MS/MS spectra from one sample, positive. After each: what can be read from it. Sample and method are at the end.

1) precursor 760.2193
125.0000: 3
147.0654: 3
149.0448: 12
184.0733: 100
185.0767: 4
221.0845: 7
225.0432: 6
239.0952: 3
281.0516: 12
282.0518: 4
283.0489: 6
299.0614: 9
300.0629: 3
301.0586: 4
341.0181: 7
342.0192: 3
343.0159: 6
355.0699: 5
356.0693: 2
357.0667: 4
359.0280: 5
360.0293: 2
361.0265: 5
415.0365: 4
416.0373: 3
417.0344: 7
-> Likely siloxane background ion. (p = 0.95). Elutes at 1372 s.

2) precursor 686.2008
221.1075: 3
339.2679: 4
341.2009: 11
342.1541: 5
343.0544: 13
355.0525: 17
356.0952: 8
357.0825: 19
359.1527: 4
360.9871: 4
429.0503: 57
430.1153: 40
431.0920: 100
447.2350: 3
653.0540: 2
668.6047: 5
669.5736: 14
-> Likely siloxane background ion. A better scan would help confirm this. (p = 0.93). Elutes at 1308 s.

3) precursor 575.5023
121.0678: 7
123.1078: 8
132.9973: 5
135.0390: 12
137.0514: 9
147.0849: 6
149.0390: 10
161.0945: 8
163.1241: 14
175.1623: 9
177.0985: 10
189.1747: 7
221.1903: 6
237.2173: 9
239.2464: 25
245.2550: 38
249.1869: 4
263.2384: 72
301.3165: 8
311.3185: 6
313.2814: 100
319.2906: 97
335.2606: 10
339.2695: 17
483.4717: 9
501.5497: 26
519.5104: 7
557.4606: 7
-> The ion is C37H67O4+. A better scan would help confirm this. Some main peaks are unassigned, so the spectrum may be mixed. Elutes at 1337 s.

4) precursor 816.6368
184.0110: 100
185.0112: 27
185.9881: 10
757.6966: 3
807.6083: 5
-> Tentative composition C46H89NO8P+. What was isolated is the M+2 isotope of that ion. Elutes at 1331 s.

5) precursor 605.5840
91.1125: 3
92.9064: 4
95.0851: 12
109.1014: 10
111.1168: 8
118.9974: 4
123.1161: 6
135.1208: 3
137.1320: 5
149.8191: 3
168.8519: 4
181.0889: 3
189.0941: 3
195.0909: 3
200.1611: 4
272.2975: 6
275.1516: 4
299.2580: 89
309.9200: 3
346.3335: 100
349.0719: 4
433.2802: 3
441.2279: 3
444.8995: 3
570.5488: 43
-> Losses from the precursor: H2O + NH3 to 570.5488. Fragments with one fitting formula: 123.1161 C9H15+, 111.1168 C8H15+, 109.1014 C8H13+, 95.0851 C7H11+. Elutes at 1356 s.

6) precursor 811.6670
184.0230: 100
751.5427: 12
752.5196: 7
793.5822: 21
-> Tentative composition C47H92N2O6P+. A better scan would help confirm this. Elutes at 1343 s.

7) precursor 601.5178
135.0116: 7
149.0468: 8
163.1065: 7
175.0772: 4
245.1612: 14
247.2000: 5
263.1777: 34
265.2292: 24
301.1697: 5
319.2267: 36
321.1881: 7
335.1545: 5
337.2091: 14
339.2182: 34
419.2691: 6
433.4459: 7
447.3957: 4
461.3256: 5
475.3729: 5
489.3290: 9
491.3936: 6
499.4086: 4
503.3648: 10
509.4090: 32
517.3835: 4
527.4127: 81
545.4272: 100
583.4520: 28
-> Tentative composition C39H69O4+. Some main peaks are unassigned, so the spectrum may be mixed. Elutes at 1351 s.

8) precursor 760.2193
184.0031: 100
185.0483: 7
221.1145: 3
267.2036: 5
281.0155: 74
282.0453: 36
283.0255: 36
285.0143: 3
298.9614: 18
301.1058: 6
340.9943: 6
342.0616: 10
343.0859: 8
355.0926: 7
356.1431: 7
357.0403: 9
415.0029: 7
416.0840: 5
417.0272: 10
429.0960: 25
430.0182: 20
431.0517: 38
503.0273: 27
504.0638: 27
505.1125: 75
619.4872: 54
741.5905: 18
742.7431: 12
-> Likely siloxane background ion. A better scan would help confirm this. (p = 0.93). Elutes at 1372 s.

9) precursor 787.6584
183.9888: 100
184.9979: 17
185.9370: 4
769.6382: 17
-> A weak lead: SM 40:2;O2, C45H89N2O6P, [M+H]+. What was isolated is the M+2 isotope of that ion. (p = 0.58). Elutes at 1331 s.

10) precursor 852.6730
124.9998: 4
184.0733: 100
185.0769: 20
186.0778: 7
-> Probably PC O-42:5, C50H92NO7P, as [M+H]+. What was isolated is the M+2 isotope of that ion. (p = 0.76). Elutes at 1373 s.

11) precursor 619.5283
95.0854: 18 (C7H11+)
97.1011: 12 (C7H13+)
107.0856: 5 (C8H11+)
109.1012: 15 (C8H13+)
111.1169: 7 (C8H15+)
121.1013: 13 (C9H13+)
123.1170: 12 (C9H15+)
133.1014: 6 (C10H13+)
135.1171: 12 (C10H15+)
137.1327: 7 (C10H17+)
147.1170: 6 (C11H15+)
149.1326: 8 (C11H17+)
151.1484: 4 (C11H19+)
161.1327: 6 (C12H17+)
163.1485: 6 (C12H19+)
165.1641: 4 (C12H21+)
175.1485: 6 (C13H19+)
189.1643: 4 (C14H21+)
245.2264: 4 (C18H29+)
263.2375: 9 (C18H31O+)
265.2524: 5 (C18H33O+)
337.2739: 8 (C21H37O3+)
339.2897: 7 (C21H39O3+)
509.4719: 8 (C36H61O+)
527.4834: 54 (C36H63O2+)
545.4940: 51 (C36H65O3+)
601.5204: 40 (C39H69O4+)
619.5303: 100 (C39H71O5+ (precursor))
-> Tentative composition C39H71O5+. Elutes at 1344 s.

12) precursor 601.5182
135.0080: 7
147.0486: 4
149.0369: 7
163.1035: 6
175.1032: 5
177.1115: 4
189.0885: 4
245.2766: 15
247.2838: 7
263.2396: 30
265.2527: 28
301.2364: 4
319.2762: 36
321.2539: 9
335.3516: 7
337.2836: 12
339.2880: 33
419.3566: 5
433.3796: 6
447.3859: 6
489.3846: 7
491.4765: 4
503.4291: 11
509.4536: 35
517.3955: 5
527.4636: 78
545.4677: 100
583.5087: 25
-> Tentative composition C39H69O4+. Elutes at 1341 s.

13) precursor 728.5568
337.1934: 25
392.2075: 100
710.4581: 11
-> Tentative composition C41H79NO7P+. Elutes at 1323 s.

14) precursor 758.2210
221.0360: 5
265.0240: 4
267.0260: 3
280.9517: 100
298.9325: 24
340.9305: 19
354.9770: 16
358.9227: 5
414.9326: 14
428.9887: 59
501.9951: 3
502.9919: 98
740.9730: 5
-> Likely siloxane background ion. A better scan would help confirm this. (p = 0.93). Elutes at 1362 s.

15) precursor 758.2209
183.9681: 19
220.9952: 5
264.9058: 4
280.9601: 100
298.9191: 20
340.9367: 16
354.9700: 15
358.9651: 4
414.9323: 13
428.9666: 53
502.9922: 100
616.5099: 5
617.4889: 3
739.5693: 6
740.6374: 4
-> Likely siloxane background ion. A better scan would help confirm this. (p = 0.93). Elutes at 1371 s.

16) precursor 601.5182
93.0696: 4 (C7H9+)
95.0854: 19 (C7H11+)
97.1010: 6 (C7H13+)
107.0855: 4 (C8H11+)
109.1011: 14 (C8H13+)
111.1168: 3 (C8H15+)
121.1012: 10 (C9H13+)
123.1169: 9 (C9H15+)
133.1013: 3 (C10H13+)
135.1170: 9 (C10H15+)
137.1326: 5 (C10H17+)
147.1170: 3 (C11H15+)
149.1327: 6 (C11H17+)
151.1483: 3 (C11H19+)
161.1327: 3 (C12H17+)
163.1483: 4 (C12H19+)
165.1638: 2 (C12H21+)
175.1482: 3 (C13H19+)
177.1642: 2 (C13H21+)
245.2265: 4 (C18H29+)
247.2422: 3 (C18H31+)
263.2372: 13 (C18H31O+)
265.2527: 7 (C18H33O+)
339.2897: 2 (C21H39O3+)
509.4719: 2 (C36H61O+)
527.4831: 9 (C36H63O2+)
545.4940: 14 (C36H65O3+)
601.5198: 100 (C39H69O4+ (precursor))
-> Tentative composition C39H69O4+. (p = 0.85). Elutes at 1341 s.

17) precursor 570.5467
93.0698: 2 (C7H9+)
95.0854: 22 (C7H11+)
96.0918: 2
97.1013: 5 (C7H13+)
102.1327: 1
107.0856: 3 (C8H11+)
109.1012: 14 (C8H13+)
110.1076: 2
111.0806: 1 (C7H11O+)
111.1173: 4 (C8H15+)
121.1013: 10 (C9H13+)
123.1170: 7 (C9H15+)
125.1327: 2 (C9H17+)
135.1171: 10 (C10H15+)
137.1327: 4 (C10H17+)
139.1119: 2 (C9H15O+)
149.1326: 5 (C11H17+)
151.1483: 2 (C11H19+)
153.1278: 1 (C10H17O+)
158.1923: 2
163.1485: 1 (C12H19+)
172.2079: 2
207.2108: 2 (C15H27+)
225.2215: 13 (C15H29O+)
254.2862: 7
272.2968: 15
299.2585: 2 (C18H35O3+)
570.5480: 100 (C35H72NO4+ (precursor))
-> Tentative composition C35H72NO4+. A better scan would help confirm this. (p = 0.65). Elutes at 1356 s.

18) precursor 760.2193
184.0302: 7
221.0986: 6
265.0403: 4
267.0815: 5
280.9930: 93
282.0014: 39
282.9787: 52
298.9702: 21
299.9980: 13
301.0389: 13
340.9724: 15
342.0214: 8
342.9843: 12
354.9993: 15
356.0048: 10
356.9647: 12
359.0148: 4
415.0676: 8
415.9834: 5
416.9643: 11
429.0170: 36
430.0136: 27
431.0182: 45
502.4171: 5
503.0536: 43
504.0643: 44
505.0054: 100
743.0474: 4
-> Likely siloxane background ion. A better scan would help confirm this. (p = 0.93). Elutes at 1354 s.

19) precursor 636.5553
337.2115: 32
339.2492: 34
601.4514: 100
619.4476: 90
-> Tentative composition C39H74NO5+. A better scan would help confirm this. Some main peaks are unassigned, so the spectrum may be mixed. Elutes at 1349 s.

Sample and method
Sample origin: Homo sapiens
Mass spectrometer: LTQ Velos ETD
Material: blood plasma
Method: LC-MS/MS lipidomics positive mode
Clinical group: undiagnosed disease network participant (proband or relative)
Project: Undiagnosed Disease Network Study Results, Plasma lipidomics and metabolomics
